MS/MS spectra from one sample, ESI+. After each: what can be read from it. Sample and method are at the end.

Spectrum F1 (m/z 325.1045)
261.042 [70]; 250.009 [64]; 123.081 [58] "C8H11O+"; 107.085 [65] "C8H11+"; 95.085 [79] "C7H11+"; 87.044 [100] "C4H7O2+"; 82.006 [58]
Call: [M+K]+ of C14H22O6; best candidate, uncertain: C=C(C)C(=O)OCCOCCOCCOC(=O)C(=C)C. Another ion of the same compound would help confirm this. tR 5.2 min.

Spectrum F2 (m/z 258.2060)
241.023 [7]; 227.182 [6]; 226.180 [100] "C13H24NO2+"; 218.007 [18]; 199.996 [21]; 181.158 [8] "C12H21O+"; 181.056 [7]; 180.174 [20] "C12H22N+"; 173.133 [6] "C13H17+"; 163.148 [28] "C12H19+"; 141.071 [7]; 140.068 [97]; 124.112 [6] "C8H14N+"; 121.101 [7] "C9H13+"; 111.080 [6] "C7H11O+"; 109.101 [9] "C8H13+"; 107.086 [9] "C8H11+"; 97.101 [9] "C7H13+"; 97.064 [6] "C6H9O+"; 95.086 [16] "C7H11+"; 93.070 [5] "C7H9+"; 89.059 [5]; 85.065 [7] "C5H9O+"; 83.085 [17] "C6H11+"; 81.070 [23] "C6H9+"; 71.049 [6] "C4H7O+"; 69.070 [7] "C5H9+"; 57.070 [6] "C4H9+"
Call: C14H28NO3+; most likely C14H27NO3 as [M+H]+. No structure assigned. tR 5.3 min.

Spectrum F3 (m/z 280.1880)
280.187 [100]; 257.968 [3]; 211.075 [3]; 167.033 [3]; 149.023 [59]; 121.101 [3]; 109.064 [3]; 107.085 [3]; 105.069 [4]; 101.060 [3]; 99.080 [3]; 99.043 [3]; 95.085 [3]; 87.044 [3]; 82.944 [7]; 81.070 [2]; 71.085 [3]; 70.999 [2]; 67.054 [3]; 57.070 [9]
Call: Small ions: 95.085 C7H11+, 71.085 C5H11+, 67.054 C5H7+, 57.070 C4H9+. No formula scored well. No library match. tR 5.3 min.

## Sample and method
Instrument: Q Exactive
Study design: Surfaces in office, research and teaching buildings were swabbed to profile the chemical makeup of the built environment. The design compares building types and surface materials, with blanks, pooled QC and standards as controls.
Method: C18 positive ESI Q Exactive Plus
Run type: blank
Dataset: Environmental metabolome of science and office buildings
Keywords: built environment
